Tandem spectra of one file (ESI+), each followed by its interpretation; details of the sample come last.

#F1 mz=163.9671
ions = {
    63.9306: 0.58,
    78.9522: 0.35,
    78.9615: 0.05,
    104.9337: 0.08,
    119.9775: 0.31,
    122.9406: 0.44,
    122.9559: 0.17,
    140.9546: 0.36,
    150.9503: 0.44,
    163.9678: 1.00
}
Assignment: Reads as inorganic or metal-containing ion. tR 647 s.

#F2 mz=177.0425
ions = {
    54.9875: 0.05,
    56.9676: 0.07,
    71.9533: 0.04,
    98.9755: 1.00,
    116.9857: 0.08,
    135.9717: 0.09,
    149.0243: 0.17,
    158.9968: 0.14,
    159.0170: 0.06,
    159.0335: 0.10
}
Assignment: Reads as metal adduct ion. tR 694 s.

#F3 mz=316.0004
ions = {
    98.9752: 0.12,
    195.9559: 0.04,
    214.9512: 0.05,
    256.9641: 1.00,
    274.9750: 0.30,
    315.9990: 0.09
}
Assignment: Reads as inorganic or metal-containing ion. tR 620 s.

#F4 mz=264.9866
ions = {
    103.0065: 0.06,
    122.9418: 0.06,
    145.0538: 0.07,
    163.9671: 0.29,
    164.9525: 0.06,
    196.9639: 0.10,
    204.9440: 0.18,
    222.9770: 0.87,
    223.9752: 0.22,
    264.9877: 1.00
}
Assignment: Reads as inorganic or metal-containing ion. tR 927 s.

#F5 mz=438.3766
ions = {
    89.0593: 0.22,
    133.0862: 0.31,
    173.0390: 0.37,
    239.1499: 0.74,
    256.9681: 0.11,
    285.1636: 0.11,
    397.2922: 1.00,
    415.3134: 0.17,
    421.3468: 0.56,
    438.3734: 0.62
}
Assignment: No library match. No formula scored well. Fragments with one fitting formula: 133.0862 C6H13O3+, 89.0593 C4H9O2+. Commonly read as 133.0862 (polyethylene glycol unit), 89.0593 (polyethylene glycol unit), though other structures fit. tR 418 s.

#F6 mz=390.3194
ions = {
    127.1115: (0.07, "C8H15O+"),
    201.1475: 0.21,
    229.1384: 0.04,
    229.1792: (0.34, "C13H25O3+"),
    355.2834: (1.00, "C21H39O4+ (H2O + NH3 lost)")
}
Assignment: Ion formula probably C21H44NO5+. tR 393 s.

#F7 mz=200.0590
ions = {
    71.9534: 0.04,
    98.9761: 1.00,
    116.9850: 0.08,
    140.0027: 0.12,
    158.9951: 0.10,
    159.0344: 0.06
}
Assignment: Likely calcium adduct ion: CaC7H14NO3+. tR 582 s.

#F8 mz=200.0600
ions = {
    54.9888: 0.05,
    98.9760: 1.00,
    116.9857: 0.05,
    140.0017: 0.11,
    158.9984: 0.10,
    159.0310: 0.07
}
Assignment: Likely calcium adduct ion: CaC7H14NO3+. tR 518 s.

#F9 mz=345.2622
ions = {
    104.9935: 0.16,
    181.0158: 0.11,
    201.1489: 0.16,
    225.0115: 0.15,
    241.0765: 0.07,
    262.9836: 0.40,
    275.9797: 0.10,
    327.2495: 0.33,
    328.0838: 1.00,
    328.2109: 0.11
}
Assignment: Ion formula probably C19H37O5+. Some main peaks are unassigned, so the spectrum may be mixed. tR 393 s.

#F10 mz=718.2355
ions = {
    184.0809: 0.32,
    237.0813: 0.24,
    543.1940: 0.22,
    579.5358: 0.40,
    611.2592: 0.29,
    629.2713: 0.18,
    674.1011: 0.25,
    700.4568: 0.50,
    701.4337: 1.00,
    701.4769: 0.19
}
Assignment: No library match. No formula scored well. tR 436 s.

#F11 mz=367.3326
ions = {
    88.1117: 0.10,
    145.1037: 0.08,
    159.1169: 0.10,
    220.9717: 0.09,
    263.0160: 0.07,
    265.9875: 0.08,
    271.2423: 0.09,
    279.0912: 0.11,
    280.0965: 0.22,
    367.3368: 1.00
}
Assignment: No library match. No formula scored well. Fragments with one fitting formula: 159.1169 C12H15+, 88.1117 C5H14N+. tR 663 s.

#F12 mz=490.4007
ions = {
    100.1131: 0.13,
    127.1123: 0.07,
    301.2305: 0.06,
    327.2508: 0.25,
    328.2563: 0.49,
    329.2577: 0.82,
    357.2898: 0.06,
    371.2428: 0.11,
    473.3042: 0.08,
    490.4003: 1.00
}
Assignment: Ion formula probably C27H57NO4P+. tR 585 s.

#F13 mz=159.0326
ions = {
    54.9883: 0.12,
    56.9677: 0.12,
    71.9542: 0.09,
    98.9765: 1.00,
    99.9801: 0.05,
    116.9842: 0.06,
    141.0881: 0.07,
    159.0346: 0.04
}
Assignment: Reads as inorganic or metal-containing ion. tR 595 s.

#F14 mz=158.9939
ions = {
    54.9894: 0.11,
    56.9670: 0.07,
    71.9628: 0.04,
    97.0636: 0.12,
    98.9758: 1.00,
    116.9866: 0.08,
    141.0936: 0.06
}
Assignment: Reads as inorganic or metal-containing ion. tR 669 s.

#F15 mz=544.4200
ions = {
    155.1428: (0.06, "C10H19O+"),
    327.2525: (0.09, "C19H35O4+"),
    355.2843: (1.00, "C21H39O4+"),
    383.3153: (0.70, "C23H43O4+")
}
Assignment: Ion formula probably C30H58NO7+. tR 513 s.

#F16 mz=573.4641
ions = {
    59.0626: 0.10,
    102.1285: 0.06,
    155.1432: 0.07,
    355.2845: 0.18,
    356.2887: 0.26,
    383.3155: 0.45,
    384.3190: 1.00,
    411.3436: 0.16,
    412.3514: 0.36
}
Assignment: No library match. No formula scored well. Fragments with one fitting formula: 155.1432 C10H19O+, 102.1285 C6H16N+. tR 591 s.

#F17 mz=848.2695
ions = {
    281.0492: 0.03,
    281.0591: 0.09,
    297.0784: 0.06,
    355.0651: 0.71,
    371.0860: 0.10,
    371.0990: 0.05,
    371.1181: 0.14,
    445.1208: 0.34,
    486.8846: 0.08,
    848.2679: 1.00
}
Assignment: Reads as siloxane background ion. This scan alone may not settle the call. tR 480 s.

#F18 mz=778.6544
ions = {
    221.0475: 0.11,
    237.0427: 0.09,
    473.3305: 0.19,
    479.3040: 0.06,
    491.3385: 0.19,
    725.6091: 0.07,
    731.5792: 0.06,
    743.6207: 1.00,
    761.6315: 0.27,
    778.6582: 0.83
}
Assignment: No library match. No formula scored well. Neutral losses: NH3 to 761.6315, H2O + NH3 to 743.6207. tR 1009 s.

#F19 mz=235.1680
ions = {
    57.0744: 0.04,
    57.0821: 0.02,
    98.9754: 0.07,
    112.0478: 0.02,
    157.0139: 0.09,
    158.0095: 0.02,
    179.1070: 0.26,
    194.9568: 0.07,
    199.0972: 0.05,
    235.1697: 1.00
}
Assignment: C15H23O2+; most likely C15H22O2 as [M+H]+. No structure assigned. tR 401 s.

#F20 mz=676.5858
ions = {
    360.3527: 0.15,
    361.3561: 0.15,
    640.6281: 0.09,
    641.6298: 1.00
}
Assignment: Reads as inorganic or metal-containing ion. tR 558 s.

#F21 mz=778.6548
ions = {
    221.0474: 0.12,
    237.0418: 0.09,
    473.3278: 0.17,
    491.3390: 0.17,
    725.6066: (0.07, "C47H81O5+ (2 H2O + NH3 lost)"),
    731.5826: 0.05,
    743.6211: (1.00, "C47H83O6+ (H2O + NH3 lost)"),
    761.6309: (0.26, "C47H85O7+ (NH3 lost)"),
    778.6571: (0.88, "C47H88NO7+ precursor")
}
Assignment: Ion formula probably C47H88NO7+. The call may need more than this one scan. tR 919 s.

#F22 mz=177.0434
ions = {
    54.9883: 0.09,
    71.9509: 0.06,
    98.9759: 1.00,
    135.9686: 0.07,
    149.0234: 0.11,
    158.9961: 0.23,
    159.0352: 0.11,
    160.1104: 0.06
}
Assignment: Reads as metal adduct ion. tR 417 s.

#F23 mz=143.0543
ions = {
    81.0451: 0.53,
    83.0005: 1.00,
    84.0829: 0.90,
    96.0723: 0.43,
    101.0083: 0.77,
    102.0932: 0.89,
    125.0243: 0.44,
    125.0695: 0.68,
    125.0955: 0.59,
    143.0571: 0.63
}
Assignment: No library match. No formula scored well. Neutral losses: C3H6 to 101.0083. tR 1098 s.

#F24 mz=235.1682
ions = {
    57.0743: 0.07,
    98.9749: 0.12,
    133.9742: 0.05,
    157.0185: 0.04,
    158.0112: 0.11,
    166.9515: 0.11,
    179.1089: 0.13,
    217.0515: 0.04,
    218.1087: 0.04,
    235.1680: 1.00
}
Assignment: Ion formula probably C15H23O2+. The call may need more than this one scan. tR 583 s.

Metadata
This injection: method: positive mode; run type: standard; material: lipid standards
Project: Metabolomics Workbench ST000699 - GNPS - Human vitreous amino acid & lipid analysis
MassIVE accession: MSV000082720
